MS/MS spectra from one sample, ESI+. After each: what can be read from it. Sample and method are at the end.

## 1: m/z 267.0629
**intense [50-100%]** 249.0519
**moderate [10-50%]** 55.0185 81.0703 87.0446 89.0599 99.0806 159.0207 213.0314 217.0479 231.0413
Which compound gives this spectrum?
[M+H]+ of C9H15O7P; best candidate, uncertain: 3-[bis(2-carboxyethyl)phosphoryl]propanoic acid, O=C(O)CCP(=O)(CCC(=O)O)CCC(=O)O. Class: Carboxylic acids and derivatives. Estimated probability 0.51. RT 3.0 min.
Assigned peaks: 55.0185: C3H3O+ | 81.0703: C6H9+ | 87.0446: C4H7O2+ | 89.0599: C4H9O2+ | 99.0806: C6H11O+ | 159.0207: C6H8O3P+ | 213.0314: C9H10O4P+ | 217.0479: C5H14O7P+ | 231.0413: C9H12O5P+ | 249.0519: C9H14O6P+
Chance of each structure for C9H15O7P [M+H]+: 3-[bis(2-carboxyethyl)phosphoryl]propanoic acid, O=C(O)CCP(=O)(CCC(=O)O)CCC(=O)O 0.51 | not listed 0.49

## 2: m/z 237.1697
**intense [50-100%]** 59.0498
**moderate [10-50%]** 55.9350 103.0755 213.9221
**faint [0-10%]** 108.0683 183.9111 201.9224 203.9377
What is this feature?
C11H25O5+; most likely C11H24O5 as [M+H]+. No structure assigned. This scan alone may not settle the call. Estimated probability 0.92. RT 3.0 min.
Assigned peaks: 59.0498: C3H7O+ | 103.0755: C5H11O2+
Chance of each structure for C11H24O5 [M+H]+: 1-[1-[2-(2-methoxyethoxy)ethoxy]propan-2-yloxy]propan-2-ol, COCCOCCOCC(C)OCC(C)O 0.10 | COCCOCCOCC(C)OCCOC (in silico) 0.05 | COCCOCCCOCCOCCOC (in silico) 0.03 | 2-[2-[2-(2-methoxyethoxy)ethoxy]propoxy]propan-1-ol, COCCOCCOC(C)COC(C)CO 0.03 | not listed 0.79

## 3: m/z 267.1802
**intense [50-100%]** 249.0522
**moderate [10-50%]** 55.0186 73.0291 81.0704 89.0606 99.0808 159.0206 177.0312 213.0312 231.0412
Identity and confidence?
C12H27O6+; most likely C12H26O6 as [M+H]+. No structure assigned. Much of the strong signal is not assigned to this ion. RT 3.0 min.

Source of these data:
Source given for the study: environmental samples
Acquired on: Q Exactive HF
Preparation in this study: Solid phase extraction of river water on C18, HLB or PPL cartridges; analysis by LC-MS/MS on a Q Exactive HF.
Study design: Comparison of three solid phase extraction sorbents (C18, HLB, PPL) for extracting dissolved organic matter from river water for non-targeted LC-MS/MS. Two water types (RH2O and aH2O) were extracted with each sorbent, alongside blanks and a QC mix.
Material: river water dissolved organic matter
Extract: C18 solid phase extraction
Dataset: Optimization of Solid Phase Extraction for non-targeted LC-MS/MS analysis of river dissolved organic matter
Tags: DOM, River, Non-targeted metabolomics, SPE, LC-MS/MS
